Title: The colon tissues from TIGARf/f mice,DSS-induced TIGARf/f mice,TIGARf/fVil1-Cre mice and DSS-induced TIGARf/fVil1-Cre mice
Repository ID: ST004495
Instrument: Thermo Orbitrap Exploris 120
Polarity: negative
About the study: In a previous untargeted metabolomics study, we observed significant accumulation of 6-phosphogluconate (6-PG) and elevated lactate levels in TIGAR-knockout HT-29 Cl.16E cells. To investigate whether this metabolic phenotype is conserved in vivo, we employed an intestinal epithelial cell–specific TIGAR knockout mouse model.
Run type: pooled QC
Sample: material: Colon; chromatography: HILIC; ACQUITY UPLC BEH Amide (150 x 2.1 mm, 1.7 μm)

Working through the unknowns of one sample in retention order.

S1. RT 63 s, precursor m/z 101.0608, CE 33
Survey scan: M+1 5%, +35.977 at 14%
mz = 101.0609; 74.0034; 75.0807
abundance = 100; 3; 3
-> Ion formula C5H9O2-; adduct and structure open. This scan alone may not settle the call.

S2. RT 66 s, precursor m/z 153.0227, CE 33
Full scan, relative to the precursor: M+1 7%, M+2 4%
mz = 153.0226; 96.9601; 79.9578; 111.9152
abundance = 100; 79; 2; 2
label = C4H9O4S- (precursor); HO4S- (C4H8 lost); -; -
-> Ion C4H9O4S-, likely [M-H]- of C4H10O4S; structure open.
Chance of each structure for C4H10O4S [M-H]-: 0.18 tert-butyl hydrogen sulfate, CC(C)(C)OS(=O)(=O)O; 0.10 2-methylpropyl hydrogen sulfate, CC(C)COS(=O)(=O)O; 0.06 Butyl hydrogen sulfate, CCCCOS(=O)(=O)O; 0.66 not listed

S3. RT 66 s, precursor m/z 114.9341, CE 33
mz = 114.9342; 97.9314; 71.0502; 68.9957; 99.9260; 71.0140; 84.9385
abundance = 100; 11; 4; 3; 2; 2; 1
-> Reads as inorganic or metal-containing ion.

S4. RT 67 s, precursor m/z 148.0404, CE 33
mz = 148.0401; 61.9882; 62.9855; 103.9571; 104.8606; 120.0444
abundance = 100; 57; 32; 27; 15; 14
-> Tentative composition C8H6NO2-. The spectrum may be mixed.

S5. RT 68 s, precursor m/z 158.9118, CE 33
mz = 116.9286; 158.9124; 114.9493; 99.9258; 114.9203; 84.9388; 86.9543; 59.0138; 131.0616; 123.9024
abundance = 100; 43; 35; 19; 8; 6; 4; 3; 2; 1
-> Reads as inorganic or metal-containing ion. The spectrum may be mixed.

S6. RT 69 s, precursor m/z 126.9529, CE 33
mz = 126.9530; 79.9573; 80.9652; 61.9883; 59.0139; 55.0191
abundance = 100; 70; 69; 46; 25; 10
label = CH3O3S2- (precursor); -; HO3S- (CH2S lost); -; -; -
-> Tentative composition CH3O3S2-. The spectrum may be mixed.

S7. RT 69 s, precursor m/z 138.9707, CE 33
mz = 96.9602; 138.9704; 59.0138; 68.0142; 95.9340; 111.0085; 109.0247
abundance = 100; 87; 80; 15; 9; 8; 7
label = HO4S- (C2H2O lost); C2H3O5S- (precursor); C2H3O2- (SO3 lost); -; -; -; -
-> Ion C2H3O5S-, likely [M-H]- of C2H4O5S; structure open. The spectrum may be mixed.
Chance of each structure for C2H4O5S [M-H]-: 0.11 acetoxysulfonic acid, CC(=O)OS(=O)(=O)O; 0.89 not listed

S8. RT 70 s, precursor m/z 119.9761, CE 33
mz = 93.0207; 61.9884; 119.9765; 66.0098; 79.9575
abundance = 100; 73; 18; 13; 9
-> Ion formula C2H2NO3S-; adduct and structure open. This scan alone may not settle the call. The spectrum may be mixed.
